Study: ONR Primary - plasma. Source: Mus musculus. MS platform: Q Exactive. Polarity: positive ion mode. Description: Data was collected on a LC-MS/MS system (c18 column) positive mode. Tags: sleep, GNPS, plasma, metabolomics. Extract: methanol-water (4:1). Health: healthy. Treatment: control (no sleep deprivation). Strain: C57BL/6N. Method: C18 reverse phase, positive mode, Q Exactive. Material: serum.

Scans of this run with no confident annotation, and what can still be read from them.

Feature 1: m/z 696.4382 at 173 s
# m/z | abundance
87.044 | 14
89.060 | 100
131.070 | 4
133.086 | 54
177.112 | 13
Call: Likely HO-PEG15-OH, OCCOCCOCCOCCOCCOCCOCCOCCOCCOCCOCCOCCOCCOCCOCCO (C30H62O16, [M+NH4]+). Class: Organooxygen compounds.
Structure candidates for C30H62O16 [M+NH4]+, most likely first: HO-PEG15-OH, OCCOCCOCCOCCOCCOCCOCCOCCOCCOCCOCCOCCOCCOCCOCCO: 89% | something else: 11%
Annotated peaks: 87.044: C4H7O2+ | 89.060: C4H9O2+ | 131.070: C6H11O3+ | 177.112: C8H17O4+

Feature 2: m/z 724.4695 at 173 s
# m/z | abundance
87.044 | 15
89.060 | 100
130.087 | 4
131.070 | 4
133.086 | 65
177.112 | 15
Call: Best ion formula, uncertain: C32H70NO16+.
Structure candidates for C32H66O16 [M+NH4]+, most likely first: OCCOCCOCCOCCOCCOCCOCCOCCCCOCCOCCOCCOCCOCCOCCOCCO (in silico): 11% | CCOCCOCCOCCOCCOCCOCCOCCOCCOCCOCCOCCOCCOCCOCCOCCO: 4% | something else: 85%
Annotated peaks: 87.044: C4H7O2+ | 89.060: C4H9O2+ | 131.070: C6H11O3+ | 177.112: C8H17O4+

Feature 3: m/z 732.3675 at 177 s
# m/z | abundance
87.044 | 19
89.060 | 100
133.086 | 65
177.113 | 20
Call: Tentatively O=S(=O)(O)OCCOCCOCCOCCOCCOCCOCCOCCOCCOCCOCCOCCOCCOCCO (C28H58O18S, [M+NH4]+).
Structure candidates for C28H58O18S [M+NH4]+, most likely first: O=S(=O)(O)OCCOCCOCCOCCOCCOCCOCCOCCOCCOCCOCCOCCOCCOCCO: 67% | something else: 33%
Annotated peaks: 87.044: C4H7O2+ | 89.060: C4H9O2+ | 177.113: C8H17O4+

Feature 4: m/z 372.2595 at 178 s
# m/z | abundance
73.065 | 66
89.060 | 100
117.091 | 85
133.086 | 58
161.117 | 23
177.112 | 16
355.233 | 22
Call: Likely CCOCCOCCOCCOCCOCCOCCOCCO (C16H34O8, [M+NH4]+). Class: Organooxygen compounds.
Structure candidates for C16H34O8 [M+NH4]+, most likely first: CCOCCOCCOCCOCCOCCOCCOCCO: 73% | something else: 27%
Annotated peaks: 73.065: C4H9O+ | 89.060: C4H9O2+ | 117.091: C6H13O2+ | 161.117: C8H17O3+ | 177.112: C8H17O4+ loss of C8H21NO4 | 355.233: C16H35O8+ loss of NH3

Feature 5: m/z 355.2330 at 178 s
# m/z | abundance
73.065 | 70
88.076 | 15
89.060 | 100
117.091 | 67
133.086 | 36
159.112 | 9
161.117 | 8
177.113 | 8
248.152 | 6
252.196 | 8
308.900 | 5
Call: Tentatively CCOCCOCCOCCOCCOCCOCCOCCO (C16H34O8, [M+H]+). Class: Organooxygen compounds.
Structure candidates for C16H34O8 [M+H]+, most likely first: CCOCCOCCOCCOCCOCCOCCOCCO: 55% | something else: 45%
Annotated peaks: 73.065: C4H9O+ | 89.060: C4H9O2+ | 117.091: C6H13O2+ | 161.117: C8H17O3+ loss of C8H18O5 | 177.113: C8H17O4+ loss of C8H18O4

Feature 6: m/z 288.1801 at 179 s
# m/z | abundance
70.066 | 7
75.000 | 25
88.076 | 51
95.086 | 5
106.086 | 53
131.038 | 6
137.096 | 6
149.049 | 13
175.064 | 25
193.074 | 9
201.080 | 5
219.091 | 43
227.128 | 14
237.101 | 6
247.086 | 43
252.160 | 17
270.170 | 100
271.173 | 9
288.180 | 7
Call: Likely formula C14H25NO5 ([M+H]+, ion C14H26NO5+).
Annotated peaks: 70.066: C4H8N+ | 88.076: C4H10NO+ | 95.086: C7H11+ loss of C7H15NO5 | 106.086: C4H12NO2+ loss of C10H14O3 | 137.096: C9H13O+ loss of C5H13NO4 | 227.128: C12H19O4+ loss of C2H7NO | 252.160: C14H22NO3+ loss of 2 H2O | 270.170: C14H24NO4+ loss of H2O | 288.180: precursor

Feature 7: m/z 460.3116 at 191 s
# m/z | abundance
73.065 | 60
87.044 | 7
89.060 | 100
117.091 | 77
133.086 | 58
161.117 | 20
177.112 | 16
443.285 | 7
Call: Likely PEG-10EO, CCOCCOCCOCCOCCOCCOCCOCCOCCOCCO (C20H42O10, [M+NH4]+). Class: Organooxygen compounds.
Structure candidates for C20H42O10 [M+NH4]+, most likely first: PEG-10EO, CCOCCOCCOCCOCCOCCOCCOCCOCCOCCO: 74% | something else: 26%
Annotated peaks: 73.065: C4H9O+ | 87.044: C4H7O2+ | 89.060: C4H9O2+ | 117.091: C6H13O2+ | 161.117: C8H17O3+ | 177.112: C8H17O4+ | 443.285: C20H43O10+ loss of NH3

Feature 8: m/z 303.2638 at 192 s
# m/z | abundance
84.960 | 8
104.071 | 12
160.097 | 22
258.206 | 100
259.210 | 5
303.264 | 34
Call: Precursor loses C2H7N to 258.206. Low-mass fragments fit 160.097 C7H14NO3+, 104.071 C4H10NO2+. Candidate ion formulas, none certain: C16H35N2O3+ (score 0.40, explains 79%).

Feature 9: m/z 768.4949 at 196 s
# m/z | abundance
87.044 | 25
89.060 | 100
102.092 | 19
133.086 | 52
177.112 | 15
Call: Likely formula C34H70O17 ([M+NH4]+, ion C34H74NO17+). Class: Organooxygen compounds.
Structure candidates for C34H70O17 [M+NH4]+, most likely first: CCOCCOCCOCCOCCOCCOCCOCCOCCOCCOCCOCCOCCOCCOCCOCCOCCO (in silico): 14% | something else: 86%
Annotated peaks: 87.044: C4H7O2+ | 89.060: C4H9O2+ | 177.112: C8H17O4+

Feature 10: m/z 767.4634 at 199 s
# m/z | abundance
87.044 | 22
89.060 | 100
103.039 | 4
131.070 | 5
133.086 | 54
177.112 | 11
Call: Likely HO-PEG17-OH, OCCOCCOCCOCCOCCOCCOCCOCCOCCOCCOCCOCCOCCOCCOCCOCCOCCO (C34H70O18, [M+H]+). Class: Organooxygen compounds.
Structure candidates for C34H70O18 [M+H]+, most likely first: HO-PEG17-OH, OCCOCCOCCOCCOCCOCCOCCOCCOCCOCCOCCOCCOCCOCCOCCOCCOCCO: 80% | something else: 20%
Annotated peaks: 87.044: C4H7O2+ | 89.060: C4H9O2+ | 103.039: C4H7O3+ | 131.070: C6H11O3+ | 177.112: C8H17O4+

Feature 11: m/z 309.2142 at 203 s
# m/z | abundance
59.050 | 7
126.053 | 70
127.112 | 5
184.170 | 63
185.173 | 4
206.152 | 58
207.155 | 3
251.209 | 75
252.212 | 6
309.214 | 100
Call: Likely carboxymethyl-dimethyl-[3-(octanoylamino)propyl]azanium, CCCCCCCC(=O)NCCC[N+](C)(C)CC(=O)[O-] (C15H30N2O3, [M+Na]+). Class: Carboxylic acids and derivatives.
Structure candidates for C15H30N2O3 [M+Na]+, most likely first: carboxymethyl-dimethyl-[3-(octanoylamino)propyl]azanium, CCCCCCCC(=O)NCCC[N+](C)(C)CC(=O)[O-]: 71% | something else: 29%
Annotated peaks: 59.050: C3H7O+ | 126.053: C4H9NNaO2+ loss of C11H21NO | 127.112: C8H15O+ loss of C7H15N2NaO2 | 184.170: C11H22NO+ loss of C4H8NNaO2 | 206.152: C11H21NNaO+ loss of C4H9NO2 | 251.209: C13H28N2NaO+ loss of C2H2O2 | 309.214: precursor

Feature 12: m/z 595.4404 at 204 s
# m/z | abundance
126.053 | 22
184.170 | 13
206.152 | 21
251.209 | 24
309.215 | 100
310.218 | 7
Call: Tentatively carboxymethyl-dimethyl-[3-(octanoylamino)propyl]azanium, CCCCCCCC(=O)NCCC[N+](C)(C)CC(=O)[O-] (C15H30N2O3, [2M+Na]+). Class: Carboxylic acids and derivatives. Another ion of the same compound would help confirm this.
Annotated peaks: 126.053: C4H9NNaO2+ | 184.170: C11H22NO+ | 206.152: C11H21NNaO+ | 251.209: C13H28N2NaO+

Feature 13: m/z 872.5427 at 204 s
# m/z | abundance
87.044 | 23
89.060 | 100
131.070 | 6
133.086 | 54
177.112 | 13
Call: Likely OCCOCCOCCOCCOCCOCCOCCOCCOCCOCCOCCOCCOCCOCCOCCOCCOCCOCCOCCO (C38H78O20, [M+NH4]+). Class: Organooxygen compounds.
Structure candidates for C38H78O20 [M+NH4]+, most likely first: OCCOCCOCCOCCOCCOCCOCCOCCOCCOCCOCCOCCOCCOCCOCCOCCOCCOCCOCCO: 73% | something else: 27%
Annotated peaks: 87.044: C4H7O2+ | 89.060: C4H9O2+ | 131.070: C6H11O3+ | 177.112: C8H17O4+

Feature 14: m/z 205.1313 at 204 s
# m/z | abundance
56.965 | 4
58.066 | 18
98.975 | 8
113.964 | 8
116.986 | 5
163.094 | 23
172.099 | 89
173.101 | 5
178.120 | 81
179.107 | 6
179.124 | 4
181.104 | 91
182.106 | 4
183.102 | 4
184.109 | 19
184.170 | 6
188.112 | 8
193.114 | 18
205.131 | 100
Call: Ion formula C10H18N2NaO+; adduct and structure open. A better scan would help confirm this. Some main peaks are unassigned, so the spectrum may be mixed.

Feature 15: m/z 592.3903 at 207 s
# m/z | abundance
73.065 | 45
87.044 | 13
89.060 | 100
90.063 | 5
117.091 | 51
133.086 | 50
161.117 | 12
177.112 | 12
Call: Tentatively CCOCCOCCOCCOCCOCCOCCOCCOCCOCCOCCOCCOCCO (C26H54O13, [M+NH4]+). Class: Organooxygen compounds.
Structure candidates for C26H54O13 [M+NH4]+, most likely first: CCOCCOCCOCCOCCOCCOCCOCCOCCOCCOCCOCCOCCO: 62% | something else: 38%
Annotated peaks: 73.065: C4H9O+ | 87.044: C4H7O2+ | 89.060: C4H9O2+ | 117.091: C6H13O2+ | 161.117: C8H17O3+ | 177.112: C8H17O4+

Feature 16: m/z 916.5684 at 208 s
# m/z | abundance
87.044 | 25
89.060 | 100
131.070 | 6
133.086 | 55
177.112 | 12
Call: Likely OCCOCCOCCOCCOCCOCCOCCOCCOCCOCCOCCOCCOCCOCCOCCOCCOCCOCCOCCOCCO (C40H82O21, [M+NH4]+). Class: Organooxygen compounds.
Structure candidates for C40H82O21 [M+NH4]+, most likely first: OCCOCCOCCOCCOCCOCCOCCOCCOCCOCCOCCOCCOCCOCCOCCOCCOCCOCCOCCOCCO: 77% | something else: 23%
Annotated peaks: 87.044: C4H7O2+ | 89.060: C4H9O2+ | 131.070: C6H11O3+ | 177.112: C8H17O4+

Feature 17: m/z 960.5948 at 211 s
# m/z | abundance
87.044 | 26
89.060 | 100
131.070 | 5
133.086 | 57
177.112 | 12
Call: Likely OCCOCCOCCOCCOCCOCCOCCOCCOCCOCCOCCOCCOCCOCCOCCOCCOCCOCCOCCOCCOCCO (C42H86O22, [M+NH4]+). Class: Organooxygen compounds.
Structure candidates for C42H86O22 [M+NH4]+, most likely first: OCCOCCOCCOCCOCCOCCOCCOCCOCCOCCOCCOCCOCCOCCOCCOCCOCCOCCOCCOCCOCCO: 77% | something else: 23%
Annotated peaks: 87.044: C4H7O2+ | 89.060: C4H9O2+ | 131.070: C6H11O3+ | 177.112: C8H17O4+

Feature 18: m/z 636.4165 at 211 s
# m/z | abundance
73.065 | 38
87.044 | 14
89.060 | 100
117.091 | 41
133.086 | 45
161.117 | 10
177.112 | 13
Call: Tentatively CCOCCOCCOCCOCCOCCOCCOCCOCCOCCOCCOCCOCCOCCO (C28H58O14, [M+NH4]+). Class: Organooxygen compounds.
Structure candidates for C28H58O14 [M+NH4]+, most likely first: CCOCCOCCOCCOCCOCCOCCOCCOCCOCCOCCOCCOCCOCCO: 68% | something else: 32%
Annotated peaks: 73.065: C4H9O+ | 87.044: C4H7O2+ | 89.060: C4H9O2+ | 117.091: C6H13O2+ | 161.117: C8H17O3+ | 177.112: C8H17O4+

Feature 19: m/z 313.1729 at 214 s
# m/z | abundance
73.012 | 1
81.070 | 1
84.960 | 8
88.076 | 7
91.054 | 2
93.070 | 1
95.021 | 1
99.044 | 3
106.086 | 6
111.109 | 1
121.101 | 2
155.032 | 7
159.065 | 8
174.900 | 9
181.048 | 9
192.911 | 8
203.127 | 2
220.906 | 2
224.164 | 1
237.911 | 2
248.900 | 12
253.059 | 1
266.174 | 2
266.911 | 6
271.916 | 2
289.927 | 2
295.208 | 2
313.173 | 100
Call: Low-mass fragments fit 159.065 C7H11O4+, 121.101 C9H13+, 106.086 C4H12NO2+, 99.044 C5H7O2+, 93.070 C7H9+, 91.054 C7H7+, 88.076 C4H10NO+, 81.070 C6H9+. Commonly read as 91.054 (benzyl or tropylium), though other structures fit.
